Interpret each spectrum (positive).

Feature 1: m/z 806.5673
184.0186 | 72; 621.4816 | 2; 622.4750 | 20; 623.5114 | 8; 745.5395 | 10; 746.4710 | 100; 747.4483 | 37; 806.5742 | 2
Best ion formula, uncertain: C46H81NO8P+. This scan alone may not settle the call. Much of the strong signal is not assigned to this ion. RT 1066 s.

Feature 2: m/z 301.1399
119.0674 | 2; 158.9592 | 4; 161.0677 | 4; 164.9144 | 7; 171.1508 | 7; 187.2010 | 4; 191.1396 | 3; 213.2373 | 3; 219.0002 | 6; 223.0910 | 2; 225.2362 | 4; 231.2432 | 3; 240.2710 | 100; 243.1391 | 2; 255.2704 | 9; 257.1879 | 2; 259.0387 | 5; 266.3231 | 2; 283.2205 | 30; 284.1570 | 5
Composition C16H22NaO4+; not identified further. Another ion of the same compound would help confirm this. RT 1068 s.

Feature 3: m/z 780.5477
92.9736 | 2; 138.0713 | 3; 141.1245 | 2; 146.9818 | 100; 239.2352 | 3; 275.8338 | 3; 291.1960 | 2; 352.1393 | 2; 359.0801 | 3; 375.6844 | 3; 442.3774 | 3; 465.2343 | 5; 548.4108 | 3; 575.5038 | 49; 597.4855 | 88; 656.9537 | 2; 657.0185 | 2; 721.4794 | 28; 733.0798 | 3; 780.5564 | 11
Ion C42H80NNaO8P+, likely [M+Na]+ of C42H80NO8P; structure open. Confidence 0.83. RT 1138 s.
Peaks: m/z 146.9818 C2H5NaO4P+; m/z 575.5038 C37H67O4+; m/z 721.4794 C39H71NaO8P+ (C3H9N lost); m/z 780.5564 C42H80NNaO8P+ precursor

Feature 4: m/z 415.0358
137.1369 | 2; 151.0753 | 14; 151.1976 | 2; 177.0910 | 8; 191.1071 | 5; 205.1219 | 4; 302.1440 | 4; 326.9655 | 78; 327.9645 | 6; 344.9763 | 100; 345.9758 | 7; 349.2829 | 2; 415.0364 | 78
Reads as inorganic or metal-containing ion. Confidence 0.80. RT 1112 s.

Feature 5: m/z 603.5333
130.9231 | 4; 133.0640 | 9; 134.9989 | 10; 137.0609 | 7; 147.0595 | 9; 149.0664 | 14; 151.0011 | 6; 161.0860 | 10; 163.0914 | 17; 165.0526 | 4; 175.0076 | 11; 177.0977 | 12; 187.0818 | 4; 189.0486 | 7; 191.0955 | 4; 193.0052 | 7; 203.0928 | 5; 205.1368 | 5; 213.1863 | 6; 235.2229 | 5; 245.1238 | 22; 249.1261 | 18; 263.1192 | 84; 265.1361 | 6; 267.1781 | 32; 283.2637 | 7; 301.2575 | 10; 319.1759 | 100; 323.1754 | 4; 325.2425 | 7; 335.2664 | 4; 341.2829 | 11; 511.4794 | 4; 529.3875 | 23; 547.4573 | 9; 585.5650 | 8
Best ion formula, uncertain: C39H71O4+. This scan alone may not settle the call. Much of the strong signal is not assigned to this ion. RT 1040 s.

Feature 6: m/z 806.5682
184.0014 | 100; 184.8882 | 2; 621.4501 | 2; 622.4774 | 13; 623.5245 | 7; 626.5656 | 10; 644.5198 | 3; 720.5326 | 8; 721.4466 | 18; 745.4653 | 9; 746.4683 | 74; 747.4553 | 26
Ion C46H81NO8P+, likely [M+H]+ of C46H80NO8P; structure open. RT 1079 s.

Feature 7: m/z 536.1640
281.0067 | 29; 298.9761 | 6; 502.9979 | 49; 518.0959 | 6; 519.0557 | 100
Reads as siloxane background ion. This scan alone may not settle the call. Confidence 0.93. RT 1104 s.

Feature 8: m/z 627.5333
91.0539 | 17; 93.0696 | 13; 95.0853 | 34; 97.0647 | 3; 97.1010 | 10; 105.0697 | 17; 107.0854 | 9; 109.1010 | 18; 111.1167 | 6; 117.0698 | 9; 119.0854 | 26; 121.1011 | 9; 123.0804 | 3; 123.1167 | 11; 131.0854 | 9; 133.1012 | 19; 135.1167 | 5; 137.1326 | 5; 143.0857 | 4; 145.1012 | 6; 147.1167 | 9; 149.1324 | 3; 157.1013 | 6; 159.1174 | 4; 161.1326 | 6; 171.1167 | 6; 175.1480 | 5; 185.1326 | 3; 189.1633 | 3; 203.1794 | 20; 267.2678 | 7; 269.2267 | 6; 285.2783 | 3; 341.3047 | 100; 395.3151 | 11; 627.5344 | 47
Best ion formula, uncertain: C41H71O4+. RT 1021 s.
Peaks: m/z 91.0539 C7H7+; m/z 93.0696 C7H9+; m/z 95.0853 C7H11+; m/z 97.1010 C7H13+; m/z 105.0697 C8H9+; m/z 107.0854 C8H11+; m/z 109.1010 C8H13+; m/z 111.1167 C8H15+; m/z 117.0698 C9H9+; m/z 119.0854 C9H11+; m/z 121.1011 C9H13+; m/z 123.1167 C9H15+; m/z 131.0854 C10H11+; m/z 133.1012 C10H13+; m/z 135.1167 C10H15+; m/z 137.1326 C10H17+; m/z 145.1012 C11H13+; m/z 147.1167 C11H15+; m/z 157.1013 C12H13+; m/z 161.1326 C12H17+; m/z 171.1167 C13H15+; m/z 175.1480 C13H19+; m/z 203.1794 C15H23+; m/z 267.2678 C18H35O+; m/z 269.2267 C20H29+; m/z 341.3047 C21H41O3+; m/z 395.3151 C24H43O4+; m/z 627.5344 C41H71O4+ precursor

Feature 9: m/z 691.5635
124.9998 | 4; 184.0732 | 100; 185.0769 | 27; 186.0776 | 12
Reads as inorganic or metal-containing ion. This scan alone may not settle the call. Confidence 0.69. RT 1027 s.

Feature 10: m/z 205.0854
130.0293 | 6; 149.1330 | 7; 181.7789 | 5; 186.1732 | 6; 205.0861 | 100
Best ion formula, uncertain: C12H13O3+. RT 1081 s.

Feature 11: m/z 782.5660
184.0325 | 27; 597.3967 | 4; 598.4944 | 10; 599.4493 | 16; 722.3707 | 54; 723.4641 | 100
Best ion formula, uncertain: C44H81NO8P+. This scan alone may not settle the call. Much of the strong signal is not assigned to this ion. RT 1137 s.

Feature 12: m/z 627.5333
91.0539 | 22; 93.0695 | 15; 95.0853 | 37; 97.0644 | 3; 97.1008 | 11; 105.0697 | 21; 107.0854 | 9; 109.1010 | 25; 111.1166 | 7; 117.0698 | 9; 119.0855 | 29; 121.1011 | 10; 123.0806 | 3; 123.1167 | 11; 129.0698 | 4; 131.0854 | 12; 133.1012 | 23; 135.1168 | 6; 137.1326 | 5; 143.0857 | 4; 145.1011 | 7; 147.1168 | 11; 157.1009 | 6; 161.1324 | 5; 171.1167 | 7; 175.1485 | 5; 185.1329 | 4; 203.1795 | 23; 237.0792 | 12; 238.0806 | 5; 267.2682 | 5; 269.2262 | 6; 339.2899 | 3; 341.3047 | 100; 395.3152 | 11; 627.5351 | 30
Best ion formula, uncertain: C41H71O4+. RT 1032 s.
Peaks: m/z 91.0539 C7H7+; m/z 93.0695 C7H9+; m/z 95.0853 C7H11+; m/z 97.1008 C7H13+; m/z 105.0697 C8H9+; m/z 107.0854 C8H11+; m/z 109.1010 C8H13+; m/z 111.1166 C8H15+; m/z 117.0698 C9H9+; m/z 119.0855 C9H11+; m/z 121.1011 C9H13+; m/z 123.1167 C9H15+; m/z 129.0698 C10H9+; m/z 131.0854 C10H11+; m/z 133.1012 C10H13+; m/z 135.1168 C10H15+; m/z 137.1326 C10H17+; m/z 145.1011 C11H13+; m/z 147.1168 C11H15+; m/z 157.1009 C12H13+; m/z 161.1324 C12H17+; m/z 171.1167 C13H15+; m/z 175.1485 C13H19+; m/z 203.1795 C15H23+; m/z 267.2682 C18H35O+; m/z 269.2262 C20H29+; m/z 341.3047 C21H41O3+; m/z 395.3152 C24H43O4+; m/z 627.5351 C41H71O4+ precursor

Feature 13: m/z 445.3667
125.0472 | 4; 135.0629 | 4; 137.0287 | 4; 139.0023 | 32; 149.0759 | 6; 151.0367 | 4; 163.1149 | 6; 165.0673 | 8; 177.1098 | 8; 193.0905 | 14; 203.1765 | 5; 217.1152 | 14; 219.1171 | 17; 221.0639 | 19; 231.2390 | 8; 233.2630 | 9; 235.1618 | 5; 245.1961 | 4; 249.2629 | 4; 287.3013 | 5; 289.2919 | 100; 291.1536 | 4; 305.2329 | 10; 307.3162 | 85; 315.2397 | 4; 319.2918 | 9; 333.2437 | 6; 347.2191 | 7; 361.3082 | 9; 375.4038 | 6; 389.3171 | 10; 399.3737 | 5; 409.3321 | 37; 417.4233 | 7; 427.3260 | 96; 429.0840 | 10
Best ion formula, uncertain: C29H49O3+. This scan alone may not settle the call. Much of the strong signal is not assigned to this ion. RT 1043 s.

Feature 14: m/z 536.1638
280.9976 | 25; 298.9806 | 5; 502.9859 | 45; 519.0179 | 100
Reads as siloxane background ion. This scan alone may not settle the call. Confidence 0.93. RT 1114 s.

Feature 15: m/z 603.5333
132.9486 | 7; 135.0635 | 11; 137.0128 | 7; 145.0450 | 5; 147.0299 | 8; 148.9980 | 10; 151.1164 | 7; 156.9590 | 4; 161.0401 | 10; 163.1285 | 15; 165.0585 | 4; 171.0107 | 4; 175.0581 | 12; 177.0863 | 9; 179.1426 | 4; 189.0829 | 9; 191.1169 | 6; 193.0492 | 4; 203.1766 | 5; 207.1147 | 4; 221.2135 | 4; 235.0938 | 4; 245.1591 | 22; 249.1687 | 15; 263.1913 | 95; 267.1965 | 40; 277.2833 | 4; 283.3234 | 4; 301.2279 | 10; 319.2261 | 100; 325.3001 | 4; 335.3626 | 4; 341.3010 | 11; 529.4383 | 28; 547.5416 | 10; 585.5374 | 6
Best ion formula, uncertain: C39H71O4+. RT 1029 s.

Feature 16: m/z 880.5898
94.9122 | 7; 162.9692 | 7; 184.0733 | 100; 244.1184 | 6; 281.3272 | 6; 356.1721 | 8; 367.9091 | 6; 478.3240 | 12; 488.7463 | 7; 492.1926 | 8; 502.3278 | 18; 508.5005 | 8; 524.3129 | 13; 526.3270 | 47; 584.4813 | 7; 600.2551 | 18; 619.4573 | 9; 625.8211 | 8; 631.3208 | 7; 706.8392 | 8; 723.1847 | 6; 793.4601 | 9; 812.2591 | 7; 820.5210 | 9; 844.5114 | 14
Best ion formula, uncertain: C45H87NO13P+. This scan alone may not settle the call. Confidence 0.69. RT 1038 s.
Peaks: m/z 184.0733 C5H15NO4P+; m/z 244.1184 C11H18NO5+; m/z 502.3278 C26H49NO6P+; m/z 584.4813 C34H67NO4P+

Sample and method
Organism: Homo sapiens
Mass spectrometer: LTQ Velos ETD
Sample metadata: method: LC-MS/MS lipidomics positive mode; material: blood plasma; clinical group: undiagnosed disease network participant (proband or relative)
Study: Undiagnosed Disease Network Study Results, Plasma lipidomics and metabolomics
